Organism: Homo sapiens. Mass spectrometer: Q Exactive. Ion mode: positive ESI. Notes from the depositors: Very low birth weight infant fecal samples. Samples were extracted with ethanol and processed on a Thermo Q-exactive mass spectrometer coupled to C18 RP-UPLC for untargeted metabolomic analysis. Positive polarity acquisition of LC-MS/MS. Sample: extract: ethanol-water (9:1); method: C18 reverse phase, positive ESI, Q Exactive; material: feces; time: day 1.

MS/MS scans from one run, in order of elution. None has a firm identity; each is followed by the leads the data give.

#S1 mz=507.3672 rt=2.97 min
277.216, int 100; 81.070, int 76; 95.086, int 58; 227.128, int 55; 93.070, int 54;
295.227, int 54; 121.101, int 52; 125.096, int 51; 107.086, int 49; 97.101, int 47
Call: Likely formula C30H50O6 ([M+H]+, ion C30H51O6+). Estimated probability 0.71.
Fragment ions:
m/z 81.070 C6H9+
m/z 93.070 C7H9+
m/z 95.086 C7H11+
m/z 97.101 C7H13+
m/z 107.086 C8H11+
m/z 121.101 C9H13+
m/z 125.096 C8H13O+
m/z 227.128 C12H19O4+
m/z 277.216 C18H29O2+
m/z 295.227 C18H31O3+

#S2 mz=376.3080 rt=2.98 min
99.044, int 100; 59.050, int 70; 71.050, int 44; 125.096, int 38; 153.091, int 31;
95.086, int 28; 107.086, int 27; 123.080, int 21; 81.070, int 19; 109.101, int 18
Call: Best ion formula, uncertain: C20H42NO5+. A better scan would help confirm this. Estimated probability 0.73.
Fragment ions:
m/z 59.050 C3H7O+
m/z 71.050 C4H7O+
m/z 81.070 C6H9+
m/z 95.086 C7H11+
m/z 99.044 C5H7O2+
m/z 107.086 C8H11+
m/z 109.101 C8H13+
m/z 123.080 C8H11O+
m/z 125.096 C8H13O+
m/z 153.091 C9H13O2+

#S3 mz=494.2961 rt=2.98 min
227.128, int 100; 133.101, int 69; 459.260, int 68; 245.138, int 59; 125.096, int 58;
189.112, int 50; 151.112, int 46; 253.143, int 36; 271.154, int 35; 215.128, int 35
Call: Best ion formula, uncertain: C23H44NO10+.
Fragment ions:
m/z 125.096 C8H13O+
m/z 133.101 C10H13+
m/z 151.112 C10H15O+
m/z 189.112 C9H17O4+
m/z 215.128 C11H19O4+
m/z 227.128 C12H19O4+
m/z 245.138 C12H21O5+
m/z 253.143 C14H21O4+
m/z 271.154 C14H23O5+
m/z 459.260 C23H39O9+ (loss of H2O + NH3)

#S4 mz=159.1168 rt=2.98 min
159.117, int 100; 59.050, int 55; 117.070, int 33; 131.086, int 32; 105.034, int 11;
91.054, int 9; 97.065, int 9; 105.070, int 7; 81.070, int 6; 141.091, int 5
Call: Ion formula C12H15+; adduct and structure open. A better scan would help confirm this. Estimated probability 0.98.
Fragment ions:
m/z 81.070 C6H9+ (loss of C6H6)
m/z 91.054 C7H7+ (loss of C5H8)
m/z 105.070 C8H9+ (loss of C4H6)
m/z 117.070 C9H9+ (loss of C3H6)
m/z 131.086 C10H11+ (loss of C2H4)
m/z 159.117 precursor

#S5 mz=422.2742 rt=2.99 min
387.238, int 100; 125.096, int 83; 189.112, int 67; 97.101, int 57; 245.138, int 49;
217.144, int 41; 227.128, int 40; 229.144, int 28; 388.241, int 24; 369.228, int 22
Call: Best ion formula, uncertain: C20H40NO8+.
Fragment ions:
m/z 97.101 C7H13+
m/z 125.096 C8H13O+
m/z 189.112 C9H17O4+
m/z 217.144 C11H21O4+
m/z 227.128 C12H19O4+
m/z 229.144 C12H21O4+
m/z 245.138 C12H21O5+
m/z 369.228 C20H33O6+ (loss of 2 H2O + NH3)
m/z 387.238 C20H35O7+ (loss of H2O + NH3)

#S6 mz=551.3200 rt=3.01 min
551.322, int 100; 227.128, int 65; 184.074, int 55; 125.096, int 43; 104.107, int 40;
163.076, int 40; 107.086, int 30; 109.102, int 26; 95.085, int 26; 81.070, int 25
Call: Fragments with one fitting formula: 109.102 C8H13+, 107.086 C8H11+, 104.107 C5H14NO+, 95.085 C7H11+, 81.070 C6H9+. No formula scored well. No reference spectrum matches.

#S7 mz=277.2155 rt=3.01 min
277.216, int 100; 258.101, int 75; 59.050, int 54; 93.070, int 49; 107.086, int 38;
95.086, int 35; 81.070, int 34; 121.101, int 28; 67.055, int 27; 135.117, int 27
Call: Ion formula C18H29O2+; adduct and structure open. Estimated probability 0.98.
Fragment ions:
m/z 59.050 C3H7O+
m/z 67.055 C5H7+
m/z 81.070 C6H9+
m/z 93.070 C7H9+
m/z 95.086 C7H11+
m/z 107.086 C8H11+
m/z 121.101 C9H13+
m/z 135.117 C10H15+
m/z 277.216 precursor

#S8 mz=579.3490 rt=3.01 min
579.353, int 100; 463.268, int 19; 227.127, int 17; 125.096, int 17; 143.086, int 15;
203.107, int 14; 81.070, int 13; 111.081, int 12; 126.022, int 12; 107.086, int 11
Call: Fragments with one fitting formula: 143.086 C11H11+, 107.086 C8H11+, 81.070 C6H9+. Formula candidates: C27H51N2O11+ (score 0.09, explains 100%). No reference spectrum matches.

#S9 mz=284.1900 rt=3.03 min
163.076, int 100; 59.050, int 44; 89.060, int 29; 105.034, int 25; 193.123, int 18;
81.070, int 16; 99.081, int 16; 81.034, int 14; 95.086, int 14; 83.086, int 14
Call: Fragments with one fitting formula: 95.086 C7H11+, 83.086 C6H11+, 81.070 C6H9+, 81.034 C5H5O+, 59.050 C3H7O+. No formula scored well. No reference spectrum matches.

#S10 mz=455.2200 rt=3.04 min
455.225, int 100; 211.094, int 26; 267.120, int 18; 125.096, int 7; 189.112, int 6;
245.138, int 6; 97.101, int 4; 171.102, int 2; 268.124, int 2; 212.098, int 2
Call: Fragments with one fitting formula: 97.101 C7H13+. No formula scored well. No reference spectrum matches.

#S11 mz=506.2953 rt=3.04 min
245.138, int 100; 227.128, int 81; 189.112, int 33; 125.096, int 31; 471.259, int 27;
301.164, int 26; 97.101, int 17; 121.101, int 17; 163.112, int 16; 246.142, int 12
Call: Best ion formula, uncertain: C24H44NO10+. Estimated probability 0.88.
Fragment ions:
m/z 97.101 C7H13+
m/z 121.101 C9H13+
m/z 125.096 C8H13O+
m/z 163.112 C11H15O+
m/z 189.112 C9H17O4+
m/z 227.128 C12H19O4+
m/z 245.138 C12H21O5+
m/z 301.164 C15H25O6+
m/z 471.259 C24H39O9+ (loss of H2O + NH3)

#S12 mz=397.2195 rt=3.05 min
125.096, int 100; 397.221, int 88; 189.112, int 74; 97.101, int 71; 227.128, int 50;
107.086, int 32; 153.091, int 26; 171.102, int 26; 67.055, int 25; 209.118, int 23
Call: Best ion formula, uncertain: C19H34NaO7+. The call may need more than this one scan. Estimated probability 0.68.
Fragment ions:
m/z 67.055 C5H7+
m/z 97.101 C7H13+
m/z 107.086 C8H11+
m/z 125.096 C8H13O+
m/z 153.091 C9H13O2+
m/z 171.102 C9H15O3+
m/z 189.112 C9H17O4+
m/z 209.118 C12H17O3+
m/z 227.128 C12H19O4+
m/z 397.221 precursor

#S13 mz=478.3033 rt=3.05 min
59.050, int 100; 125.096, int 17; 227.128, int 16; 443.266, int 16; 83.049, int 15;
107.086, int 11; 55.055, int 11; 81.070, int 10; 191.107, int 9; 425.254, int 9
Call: Likely formula C23H40O9 ([M+NH4]+, ion C23H44NO9+). Estimated probability 0.86.
Fragment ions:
m/z 55.055 C4H7+
m/z 59.050 C3H7O+
m/z 81.070 C6H9+
m/z 83.049 C5H7O+
m/z 107.086 C8H11+
m/z 125.096 C8H13O+
m/z 191.107 C12H15O2+
m/z 227.128 C12H19O4+
m/z 425.254 C23H37O7+ (loss of 2 H2O + NH3)
m/z 443.266 C23H39O8+ (loss of H2O + NH3)

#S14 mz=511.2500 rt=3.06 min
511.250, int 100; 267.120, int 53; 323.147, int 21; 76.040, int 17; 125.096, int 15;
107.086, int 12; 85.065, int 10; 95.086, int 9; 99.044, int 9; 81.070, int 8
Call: Best ion formula, uncertain: C24H40NaO10+. Another ion of the same compound would help confirm this. Estimated probability 0.84.
Fragment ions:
m/z 81.070 C6H9+
m/z 85.065 C5H9O+
m/z 95.086 C7H11+
m/z 99.044 C5H7O2+
m/z 107.086 C8H11+
m/z 125.096 C8H13O+
m/z 267.120 C12H20NaO5+
m/z 323.147 C15H24NaO6+
m/z 511.250 precursor

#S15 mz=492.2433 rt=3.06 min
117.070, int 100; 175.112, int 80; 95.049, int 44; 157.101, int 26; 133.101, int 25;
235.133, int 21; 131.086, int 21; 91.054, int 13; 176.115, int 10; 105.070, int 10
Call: Likely formula C22H34O11 ([M+NH4]+, ion C22H38NO11+). Estimated probability 0.88.
Fragment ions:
m/z 91.054 C7H7+
m/z 95.049 C6H7O+
m/z 105.070 C8H9+
m/z 117.070 C9H9+
m/z 131.086 C10H11+
m/z 133.101 C10H13+
m/z 157.101 C12H13+
m/z 175.112 C12H15O+
m/z 235.133 C14H19O3+

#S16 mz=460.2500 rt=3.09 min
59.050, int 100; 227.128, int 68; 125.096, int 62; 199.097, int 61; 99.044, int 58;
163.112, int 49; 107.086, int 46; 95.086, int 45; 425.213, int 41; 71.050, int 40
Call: Precursor loses H2O + NH3 to 425.213. Fragments with one fitting formula: 107.086 C8H11+, 95.086 C7H11+, 71.050 C4H7O+, 59.050 C3H7O+. Formula candidates: C29H34NO4+ (score 0.18, explains 96%). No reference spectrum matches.

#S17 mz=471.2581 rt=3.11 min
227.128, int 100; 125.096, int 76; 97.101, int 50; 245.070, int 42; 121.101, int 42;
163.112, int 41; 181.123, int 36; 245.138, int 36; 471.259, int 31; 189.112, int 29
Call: Best ion formula, uncertain: C24H39O9+. Estimated probability 0.88.
Fragment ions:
m/z 97.101 C7H13+
m/z 121.101 C9H13+
m/z 125.096 C8H13O+
m/z 163.112 C11H15O+
m/z 181.123 C11H17O2+
m/z 189.112 C9H17O4+
m/z 227.128 C12H19O4+
m/z 245.138 C12H21O5+
m/z 471.259 precursor

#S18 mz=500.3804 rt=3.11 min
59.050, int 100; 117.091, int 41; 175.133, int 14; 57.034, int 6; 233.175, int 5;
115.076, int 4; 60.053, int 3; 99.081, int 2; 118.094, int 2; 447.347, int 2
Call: Likely PPG (8), CC(O)COC(C)COC(C)COC(C)COC(C)COC(C)COC(C)COC(C)CO (C24H50O9, [M+NH4]+). Likely class: Organooxygen compounds. Estimated probability 0.72.
Possible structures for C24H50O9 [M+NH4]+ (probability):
PPG (8), CC(O)COC(C)COC(C)COC(C)COC(C)COC(C)COC(C)COC(C)CO, p=0.72
CC(O)COC(C)COC(C)COC(C)COCC(C)OCC(C)OCC(C)OCC(C)O, p=0.06
not listed, p=0.22
Fragment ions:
m/z 57.034 C3H5O+
m/z 59.050 C3H7O+
m/z 117.091 C6H13O2+
m/z 175.133 C9H19O3+
m/z 233.175 C12H25O4+

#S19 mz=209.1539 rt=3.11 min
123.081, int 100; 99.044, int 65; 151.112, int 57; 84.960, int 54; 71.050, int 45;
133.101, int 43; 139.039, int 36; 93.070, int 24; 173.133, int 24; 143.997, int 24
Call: Likely formula C13H20O2 ([M+H]+, ion C13H21O2+). Estimated probability 0.77.
Possible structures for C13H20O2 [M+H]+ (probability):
CC(=O)C=CC12OC1(C)CCCC2(C)C, p=0.11
3,5,5-trimethyl-4-(3-oxobutyl)cyclohex-2-en-1-one, CC(=O)CCC1C(C)=CC(=O)CC1(C)C, p=0.09
not listed, p=0.80
Fragment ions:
m/z 71.050 C4H7O+
m/z 93.070 C7H9+
m/z 99.044 C5H7O2+
m/z 123.081 C8H11O+ (loss of C5H10O)
m/z 133.101 C10H13+ (loss of C3H8O2)
m/z 151.112 C10H15O+ (loss of C3H6O)
m/z 173.133 C13H17+ (loss of 2 H2O)

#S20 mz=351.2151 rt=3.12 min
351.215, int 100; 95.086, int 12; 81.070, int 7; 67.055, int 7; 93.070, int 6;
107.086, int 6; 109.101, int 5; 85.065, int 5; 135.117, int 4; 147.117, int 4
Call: Best ion formula, uncertain: C18H32NaO5+. Estimated probability 0.56.
Fragment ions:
m/z 67.055 C5H7+
m/z 81.070 C6H9+
m/z 85.065 C5H9O+
m/z 93.070 C7H9+
m/z 95.086 C7H11+
m/z 107.086 C8H11+
m/z 109.101 C8H13+
m/z 135.117 C10H15+
m/z 147.117 C11H15+
m/z 351.215 precursor

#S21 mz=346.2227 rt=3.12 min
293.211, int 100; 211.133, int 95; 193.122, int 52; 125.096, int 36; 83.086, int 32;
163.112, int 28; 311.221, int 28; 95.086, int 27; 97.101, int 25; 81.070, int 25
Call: Likely formula C17H28O6 ([M+NH4]+, ion C17H32NO6+). Estimated probability 0.83.
Fragment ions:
m/z 81.070 C6H9+
m/z 83.086 C6H11+
m/z 95.086 C7H11+
m/z 97.101 C7H13+
m/z 125.096 C8H13O+
m/z 163.112 C11H15O+
m/z 211.133 C12H19O3+

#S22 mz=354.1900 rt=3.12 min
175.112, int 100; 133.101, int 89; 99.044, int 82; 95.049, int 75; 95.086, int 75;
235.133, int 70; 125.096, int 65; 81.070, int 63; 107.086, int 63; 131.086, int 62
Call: Ion formula C18H28NO6+; adduct and structure open. A better scan would help confirm this. Estimated probability 0.90.
Fragment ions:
m/z 81.070 C6H9+
m/z 95.049 C6H7O+
m/z 95.086 C7H11+
m/z 99.044 C5H7O2+
m/z 107.086 C8H11+
m/z 125.096 C8H13O+
m/z 131.086 C10H11+
m/z 133.101 C10H13+
m/z 175.112 C12H15O+
m/z 235.133 C14H19O3+

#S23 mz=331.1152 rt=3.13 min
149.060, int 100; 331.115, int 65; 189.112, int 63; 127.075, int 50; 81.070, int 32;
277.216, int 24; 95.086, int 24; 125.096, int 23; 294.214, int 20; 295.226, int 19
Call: Likely formula C16H20O6 ([M+Na]+, ion C16H20NaO6+). Likely class: Benzene and substituted derivatives. Another ion of the same compound would help confirm this. Estimated probability 0.90.
Fragment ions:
m/z 81.070 C6H9+
m/z 95.086 C7H11+
m/z 125.096 C8H13O+
m/z 127.075 C7H11O2+
m/z 149.060 C9H9O2+
m/z 189.112 C9H17O4+
m/z 331.115 precursor

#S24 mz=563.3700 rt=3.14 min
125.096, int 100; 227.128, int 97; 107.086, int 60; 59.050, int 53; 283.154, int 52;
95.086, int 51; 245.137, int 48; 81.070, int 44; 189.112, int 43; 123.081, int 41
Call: Fragments with one fitting formula: 107.086 C8H11+, 95.086 C7H11+, 81.070 C6H9+, 59.050 C3H7O+. Formula candidates: C31H51N2O7+ (score 0.28, explains 100%); C29H56O8P+ (score 0.24, explains 100%). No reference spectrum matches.

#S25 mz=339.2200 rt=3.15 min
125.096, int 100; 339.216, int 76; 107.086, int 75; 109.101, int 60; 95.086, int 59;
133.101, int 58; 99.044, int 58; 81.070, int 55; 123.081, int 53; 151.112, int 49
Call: Fragments with one fitting formula: 133.101 C10H13+, 109.101 C8H13+, 107.086 C8H11+, 95.086 C7H11+, 81.070 C6H9+. Formula candidates: C16H35O5S+ (score 0.22, explains 95%). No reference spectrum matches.

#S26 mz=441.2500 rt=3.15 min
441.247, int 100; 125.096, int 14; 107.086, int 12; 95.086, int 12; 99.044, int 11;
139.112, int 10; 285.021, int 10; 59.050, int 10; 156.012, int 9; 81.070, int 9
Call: Best ion formula, uncertain: C23H37O8+. Possibly formed in the source. Estimated probability 0.59.
Fragment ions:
m/z 59.050 C3H7O+
m/z 81.070 C6H9+
m/z 95.086 C7H11+
m/z 99.044 C5H7O2+
m/z 107.086 C8H11+
m/z 125.096 C8H13O+
m/z 139.112 C9H15O+
m/z 441.247 precursor

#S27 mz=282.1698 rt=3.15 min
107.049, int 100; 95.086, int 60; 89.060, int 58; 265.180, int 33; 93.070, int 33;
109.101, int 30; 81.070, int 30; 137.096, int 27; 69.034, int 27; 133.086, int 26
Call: Likely formula C15H20O4 ([M+NH4]+, ion C15H24NO4+). Estimated probability 0.75.
Fragment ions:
m/z 69.034 C4H5O+
m/z 81.070 C6H9+
m/z 93.070 C7H9+
m/z 95.086 C7H11+
m/z 107.049 C7H7O+
m/z 109.101 C8H13+
m/z 137.096 C9H13O+

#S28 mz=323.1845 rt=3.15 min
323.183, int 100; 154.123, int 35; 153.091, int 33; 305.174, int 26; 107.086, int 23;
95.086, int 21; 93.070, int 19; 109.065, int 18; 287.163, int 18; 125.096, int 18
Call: Precursor loses H2O to 305.174, 2 H2O to 287.163. Fragments with one fitting formula: 107.086 C8H11+, 95.086 C7H11+, 93.070 C7H9+. No formula scored well. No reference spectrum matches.

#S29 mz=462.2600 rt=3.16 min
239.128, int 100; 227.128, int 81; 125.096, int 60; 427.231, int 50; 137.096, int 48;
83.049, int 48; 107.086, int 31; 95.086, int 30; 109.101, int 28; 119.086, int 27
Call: Best ion formula, uncertain: C22H37N3NaO6+. The call may need more than this one scan. Estimated probability 0.57.
Fragment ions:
m/z 83.049 C5H7O+
m/z 95.086 C7H11+
m/z 107.086 C8H11+
m/z 109.101 C8H13+
m/z 119.086 C9H11+
m/z 125.096 C8H13O+
m/z 137.096 C9H13O+
m/z 227.128 C12H19O4+
m/z 239.128 C13H19O4+

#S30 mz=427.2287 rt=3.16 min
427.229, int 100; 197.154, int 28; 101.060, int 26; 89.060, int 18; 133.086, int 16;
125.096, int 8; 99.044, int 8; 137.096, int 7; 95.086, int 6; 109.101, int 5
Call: Likely formula C20H36O8 ([M+Na]+, ion C20H36NaO8+). Another ion of the same compound would help confirm this. Estimated probability 0.87.
Fragment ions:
m/z 89.060 C4H9O2+
m/z 95.086 C7H11+
m/z 99.044 C5H7O2+
m/z 101.060 C5H9O2+
m/z 109.101 C8H13+
m/z 125.096 C8H13O+
m/z 133.086 C6H13O3+
m/z 137.096 C9H13O+
m/z 197.154 C12H21O2+
m/z 427.229 precursor
